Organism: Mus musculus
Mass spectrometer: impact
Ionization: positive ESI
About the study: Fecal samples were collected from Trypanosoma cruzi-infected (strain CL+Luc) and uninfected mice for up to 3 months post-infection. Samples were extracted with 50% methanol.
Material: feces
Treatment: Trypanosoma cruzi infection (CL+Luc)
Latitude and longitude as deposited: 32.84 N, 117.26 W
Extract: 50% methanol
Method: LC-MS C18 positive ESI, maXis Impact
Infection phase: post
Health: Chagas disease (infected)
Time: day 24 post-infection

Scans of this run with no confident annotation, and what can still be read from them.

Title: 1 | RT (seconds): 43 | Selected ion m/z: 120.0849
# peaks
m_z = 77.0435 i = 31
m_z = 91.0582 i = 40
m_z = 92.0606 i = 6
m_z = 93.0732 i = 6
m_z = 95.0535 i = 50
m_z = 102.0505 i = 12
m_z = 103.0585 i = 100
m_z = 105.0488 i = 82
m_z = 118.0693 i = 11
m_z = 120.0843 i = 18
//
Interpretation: Ion formula probably C5H14NS+. The call may need more than this one scan.

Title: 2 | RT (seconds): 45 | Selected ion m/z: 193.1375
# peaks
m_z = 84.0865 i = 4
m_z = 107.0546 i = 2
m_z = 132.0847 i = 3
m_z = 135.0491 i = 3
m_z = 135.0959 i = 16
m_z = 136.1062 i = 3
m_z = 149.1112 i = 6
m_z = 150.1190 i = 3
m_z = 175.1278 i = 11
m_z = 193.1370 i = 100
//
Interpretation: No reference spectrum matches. Candidate ion formulas, none certain: C8H21N2OS+ 0.54. If right, neutral C8H20N2OS, [M+H]+. Assuming C8H21N2OS+: main product ions: 149.1112 C6H17N2S+, 135.0959 C5H15N2S+, 132.0847 C6H14NS+.

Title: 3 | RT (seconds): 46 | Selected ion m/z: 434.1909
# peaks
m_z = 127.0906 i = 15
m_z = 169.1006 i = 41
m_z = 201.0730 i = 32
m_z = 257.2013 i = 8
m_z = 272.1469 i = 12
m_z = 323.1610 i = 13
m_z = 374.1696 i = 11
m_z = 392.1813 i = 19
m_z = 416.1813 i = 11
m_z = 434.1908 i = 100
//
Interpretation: Ion formula probably C17H32N5O4S2+. A better scan would help confirm this.

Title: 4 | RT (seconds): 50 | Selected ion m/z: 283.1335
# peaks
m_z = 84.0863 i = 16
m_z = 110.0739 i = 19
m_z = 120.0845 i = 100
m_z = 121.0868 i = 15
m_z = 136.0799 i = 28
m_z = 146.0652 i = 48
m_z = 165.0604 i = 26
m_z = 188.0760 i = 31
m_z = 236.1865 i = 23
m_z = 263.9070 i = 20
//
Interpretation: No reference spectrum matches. No confident formula.

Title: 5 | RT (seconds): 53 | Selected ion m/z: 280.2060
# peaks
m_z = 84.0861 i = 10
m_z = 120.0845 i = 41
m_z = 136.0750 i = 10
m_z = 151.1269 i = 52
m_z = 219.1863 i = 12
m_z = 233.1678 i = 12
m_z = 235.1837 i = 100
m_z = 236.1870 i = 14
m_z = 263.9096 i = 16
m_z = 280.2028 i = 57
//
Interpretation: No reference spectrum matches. No confident formula. Precursor loses CH3NO to 235.1837.

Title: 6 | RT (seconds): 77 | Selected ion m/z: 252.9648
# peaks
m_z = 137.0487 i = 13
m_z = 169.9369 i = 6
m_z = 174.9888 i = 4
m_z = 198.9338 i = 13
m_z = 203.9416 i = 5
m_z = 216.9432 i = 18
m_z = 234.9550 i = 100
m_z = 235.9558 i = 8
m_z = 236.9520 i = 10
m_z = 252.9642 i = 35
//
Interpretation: Likely inorganic or metal-containing ion. Estimated probability 0.80.

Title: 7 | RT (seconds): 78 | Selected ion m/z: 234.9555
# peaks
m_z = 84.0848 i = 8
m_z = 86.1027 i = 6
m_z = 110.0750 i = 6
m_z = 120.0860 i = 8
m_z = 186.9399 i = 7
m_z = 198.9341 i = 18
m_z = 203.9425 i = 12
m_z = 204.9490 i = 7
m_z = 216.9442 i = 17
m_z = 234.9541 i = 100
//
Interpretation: Likely inorganic or metal-containing ion. Estimated probability 0.80.

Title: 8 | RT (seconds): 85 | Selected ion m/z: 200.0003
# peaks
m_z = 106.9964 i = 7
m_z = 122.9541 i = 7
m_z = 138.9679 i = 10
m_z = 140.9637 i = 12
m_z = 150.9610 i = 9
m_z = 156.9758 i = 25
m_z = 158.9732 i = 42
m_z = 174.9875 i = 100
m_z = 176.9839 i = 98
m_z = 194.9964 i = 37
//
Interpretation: Likely inorganic or metal-containing ion. Estimated probability 0.80.

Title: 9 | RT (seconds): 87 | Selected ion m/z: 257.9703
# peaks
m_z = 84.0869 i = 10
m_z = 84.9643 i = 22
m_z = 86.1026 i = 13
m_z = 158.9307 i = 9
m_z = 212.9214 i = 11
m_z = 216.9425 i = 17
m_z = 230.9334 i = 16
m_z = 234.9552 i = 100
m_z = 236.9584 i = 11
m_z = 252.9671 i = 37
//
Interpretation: Likely inorganic or metal-containing ion. Estimated probability 0.80.

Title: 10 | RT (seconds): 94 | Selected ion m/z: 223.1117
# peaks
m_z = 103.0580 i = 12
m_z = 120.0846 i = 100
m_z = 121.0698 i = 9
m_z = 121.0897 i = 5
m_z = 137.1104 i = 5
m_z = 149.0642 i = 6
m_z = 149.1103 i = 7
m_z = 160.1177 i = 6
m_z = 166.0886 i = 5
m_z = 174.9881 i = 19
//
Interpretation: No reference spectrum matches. Candidate ion formulas, none certain: C8H19N2O3S+ 0.10.

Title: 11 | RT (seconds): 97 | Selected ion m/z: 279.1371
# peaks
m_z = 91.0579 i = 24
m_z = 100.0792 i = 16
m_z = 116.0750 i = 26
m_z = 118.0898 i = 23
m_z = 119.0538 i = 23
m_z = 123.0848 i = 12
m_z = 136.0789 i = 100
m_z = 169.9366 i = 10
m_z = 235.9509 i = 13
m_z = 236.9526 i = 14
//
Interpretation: Ion formula probably C14H19N2O4+. A better scan would help confirm this. Much of the strong signal is not assigned to this ion.

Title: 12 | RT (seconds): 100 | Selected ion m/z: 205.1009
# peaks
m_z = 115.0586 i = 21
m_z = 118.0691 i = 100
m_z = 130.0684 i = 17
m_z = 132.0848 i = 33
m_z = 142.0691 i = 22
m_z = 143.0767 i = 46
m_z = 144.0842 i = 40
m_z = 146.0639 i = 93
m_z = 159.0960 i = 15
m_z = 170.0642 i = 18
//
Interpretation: Likely formula C11H12N2O2 ([M+H]+, ion C11H13N2O2+). Much of the strong signal is not assigned to this ion.

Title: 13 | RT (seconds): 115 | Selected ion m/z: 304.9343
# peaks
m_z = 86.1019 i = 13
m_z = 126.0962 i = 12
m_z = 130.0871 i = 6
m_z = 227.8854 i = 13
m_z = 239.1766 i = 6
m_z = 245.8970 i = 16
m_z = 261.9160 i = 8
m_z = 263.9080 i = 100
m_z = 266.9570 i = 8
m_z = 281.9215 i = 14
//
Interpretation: Likely inorganic or metal-containing ion. Estimated probability 0.80.

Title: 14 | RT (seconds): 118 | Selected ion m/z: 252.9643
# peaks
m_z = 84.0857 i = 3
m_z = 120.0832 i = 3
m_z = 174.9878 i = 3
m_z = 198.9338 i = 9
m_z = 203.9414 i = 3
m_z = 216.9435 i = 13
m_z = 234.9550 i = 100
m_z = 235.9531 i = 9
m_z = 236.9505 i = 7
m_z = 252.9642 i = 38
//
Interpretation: Likely inorganic or metal-containing ion. Estimated probability 0.80.

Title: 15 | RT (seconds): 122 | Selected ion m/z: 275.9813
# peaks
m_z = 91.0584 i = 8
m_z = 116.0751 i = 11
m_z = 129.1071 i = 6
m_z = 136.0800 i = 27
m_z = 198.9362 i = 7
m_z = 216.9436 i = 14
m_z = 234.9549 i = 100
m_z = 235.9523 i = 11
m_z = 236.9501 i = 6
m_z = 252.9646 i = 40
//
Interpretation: Likely inorganic or metal-containing ion. Estimated probability 0.80.

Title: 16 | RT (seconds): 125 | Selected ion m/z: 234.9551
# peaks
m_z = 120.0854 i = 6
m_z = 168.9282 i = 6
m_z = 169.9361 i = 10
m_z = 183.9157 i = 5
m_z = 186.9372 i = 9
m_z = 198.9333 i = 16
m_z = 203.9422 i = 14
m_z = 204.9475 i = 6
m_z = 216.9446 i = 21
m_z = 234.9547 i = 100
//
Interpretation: Likely inorganic or metal-containing ion. Estimated probability 0.80.

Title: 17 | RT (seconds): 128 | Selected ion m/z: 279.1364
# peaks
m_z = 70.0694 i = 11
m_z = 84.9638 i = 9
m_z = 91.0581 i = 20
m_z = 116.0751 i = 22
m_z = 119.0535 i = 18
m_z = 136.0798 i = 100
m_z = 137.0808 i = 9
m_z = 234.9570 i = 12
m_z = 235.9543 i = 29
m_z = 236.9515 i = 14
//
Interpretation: Ion formula probably C14H19N2O4+. A better scan would help confirm this. Much of the strong signal is not assigned to this ion.

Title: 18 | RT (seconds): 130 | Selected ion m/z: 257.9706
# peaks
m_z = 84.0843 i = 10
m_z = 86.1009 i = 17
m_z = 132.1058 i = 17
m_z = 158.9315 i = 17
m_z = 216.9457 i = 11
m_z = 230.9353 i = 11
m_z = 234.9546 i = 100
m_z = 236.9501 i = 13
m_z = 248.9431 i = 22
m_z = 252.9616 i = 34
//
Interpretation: Likely inorganic or metal-containing ion. Estimated probability 0.80.

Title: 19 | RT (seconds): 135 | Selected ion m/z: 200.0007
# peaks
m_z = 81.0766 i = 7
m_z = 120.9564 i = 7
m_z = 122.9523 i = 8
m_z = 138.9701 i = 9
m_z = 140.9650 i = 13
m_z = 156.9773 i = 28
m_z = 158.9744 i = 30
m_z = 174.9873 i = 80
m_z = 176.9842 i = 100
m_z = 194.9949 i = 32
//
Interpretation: Likely inorganic or metal-containing ion. Estimated probability 0.80.

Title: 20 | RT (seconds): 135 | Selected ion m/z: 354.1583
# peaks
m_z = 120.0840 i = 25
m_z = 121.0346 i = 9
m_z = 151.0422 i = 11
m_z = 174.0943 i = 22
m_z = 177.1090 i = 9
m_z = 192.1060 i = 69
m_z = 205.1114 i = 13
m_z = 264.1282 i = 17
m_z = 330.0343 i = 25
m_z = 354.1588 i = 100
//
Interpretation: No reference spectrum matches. No confident formula. Precursor loses C6H10O5 to 192.1060, C6H12O6 to 174.0943.

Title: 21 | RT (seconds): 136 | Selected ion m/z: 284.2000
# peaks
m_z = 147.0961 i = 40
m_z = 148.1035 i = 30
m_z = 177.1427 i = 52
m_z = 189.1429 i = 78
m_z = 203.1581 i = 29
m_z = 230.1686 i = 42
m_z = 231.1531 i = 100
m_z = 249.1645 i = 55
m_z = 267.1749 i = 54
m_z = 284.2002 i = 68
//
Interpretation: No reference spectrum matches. No confident formula. Precursor loses NH3 to 267.1749, 3 H2O to 230.1686.

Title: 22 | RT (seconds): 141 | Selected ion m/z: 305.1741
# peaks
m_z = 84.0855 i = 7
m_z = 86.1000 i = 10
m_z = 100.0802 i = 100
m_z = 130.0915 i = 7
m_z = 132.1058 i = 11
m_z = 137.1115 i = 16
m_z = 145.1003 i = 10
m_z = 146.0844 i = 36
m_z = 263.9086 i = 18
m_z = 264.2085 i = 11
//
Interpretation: Ion formula probably C13H25N2O6+. A better scan would help confirm this. Much of the strong signal is not assigned to this ion.

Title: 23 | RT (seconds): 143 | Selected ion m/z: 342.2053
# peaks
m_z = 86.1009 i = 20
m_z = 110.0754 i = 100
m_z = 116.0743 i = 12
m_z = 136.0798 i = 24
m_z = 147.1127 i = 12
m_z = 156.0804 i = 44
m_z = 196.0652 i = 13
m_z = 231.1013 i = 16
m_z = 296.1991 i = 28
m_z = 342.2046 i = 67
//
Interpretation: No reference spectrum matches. No confident formula. Precursor loses CH2O2 to 296.1991.

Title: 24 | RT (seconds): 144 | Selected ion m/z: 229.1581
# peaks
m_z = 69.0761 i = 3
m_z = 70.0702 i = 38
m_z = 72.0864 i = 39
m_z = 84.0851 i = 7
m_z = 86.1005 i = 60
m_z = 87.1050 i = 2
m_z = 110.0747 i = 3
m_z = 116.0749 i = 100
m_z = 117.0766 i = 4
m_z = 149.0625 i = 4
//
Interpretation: Ion formula probably C16H21O+. May be an in-source fragment. Much of the strong signal is not assigned to this ion.

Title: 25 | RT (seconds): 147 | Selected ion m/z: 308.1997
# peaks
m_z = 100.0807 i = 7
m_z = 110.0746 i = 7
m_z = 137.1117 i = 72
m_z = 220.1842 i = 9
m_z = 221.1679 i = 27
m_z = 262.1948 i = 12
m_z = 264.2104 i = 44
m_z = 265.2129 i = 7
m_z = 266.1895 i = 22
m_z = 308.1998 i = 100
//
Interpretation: Ion formula probably C16H26N3O3+. A better scan would help confirm this.

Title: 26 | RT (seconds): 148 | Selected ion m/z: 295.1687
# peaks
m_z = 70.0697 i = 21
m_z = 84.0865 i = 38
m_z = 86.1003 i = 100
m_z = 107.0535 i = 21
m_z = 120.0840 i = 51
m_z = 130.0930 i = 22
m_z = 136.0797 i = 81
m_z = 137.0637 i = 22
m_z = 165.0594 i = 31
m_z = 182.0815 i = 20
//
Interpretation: Ion formula C15H23N2O4+; adduct and structure open. A better scan would help confirm this. Much of the strong signal is not assigned to this ion.

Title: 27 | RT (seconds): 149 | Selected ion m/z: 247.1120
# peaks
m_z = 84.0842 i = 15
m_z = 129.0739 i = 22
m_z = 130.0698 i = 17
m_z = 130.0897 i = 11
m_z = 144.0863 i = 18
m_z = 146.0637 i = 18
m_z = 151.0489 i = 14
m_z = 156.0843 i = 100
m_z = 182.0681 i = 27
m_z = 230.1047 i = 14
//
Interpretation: Ion formula probably C10H19N2O3S+. The call may need more than this one scan. Estimated probability 0.65.
Fragment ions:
129.0739 C7H13S+
130.0698 C6H12NS+
146.0637 C6H12NOS+
156.0843 C8H14NS+
Chance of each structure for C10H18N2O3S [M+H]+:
Prolyl-Methionine, CSCCC(NC(=O)C1CCCN1)C(=O)O: 0.34
not listed: 0.66

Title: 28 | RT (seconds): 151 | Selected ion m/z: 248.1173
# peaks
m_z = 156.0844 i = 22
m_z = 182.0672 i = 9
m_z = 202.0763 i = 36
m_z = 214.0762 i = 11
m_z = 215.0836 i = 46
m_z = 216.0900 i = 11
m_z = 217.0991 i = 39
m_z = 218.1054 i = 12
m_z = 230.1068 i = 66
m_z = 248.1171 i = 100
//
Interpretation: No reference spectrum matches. Candidate ion formulas, none certain: C10H19ClN3O2+ 0.14. Precursor loses H2O to 230.1068, CH4O to 216.0900, C2H6O to 202.0763.

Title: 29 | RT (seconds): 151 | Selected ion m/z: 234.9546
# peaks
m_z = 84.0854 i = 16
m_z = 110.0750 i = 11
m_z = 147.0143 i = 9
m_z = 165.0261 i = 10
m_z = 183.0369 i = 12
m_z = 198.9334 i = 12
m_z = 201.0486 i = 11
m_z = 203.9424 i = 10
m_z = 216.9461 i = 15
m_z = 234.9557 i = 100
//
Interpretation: Likely inorganic or metal-containing ion. A better scan would help confirm this. Estimated probability 0.78.

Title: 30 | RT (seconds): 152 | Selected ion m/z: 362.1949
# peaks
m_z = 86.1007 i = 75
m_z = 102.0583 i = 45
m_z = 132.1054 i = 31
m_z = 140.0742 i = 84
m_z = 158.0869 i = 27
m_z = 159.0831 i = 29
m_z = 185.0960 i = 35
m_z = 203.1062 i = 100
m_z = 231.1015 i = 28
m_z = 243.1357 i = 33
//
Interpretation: Ion formula C15H28N3O7+; adduct and structure open. A better scan would help confirm this. Much of the strong signal is not assigned to this ion.
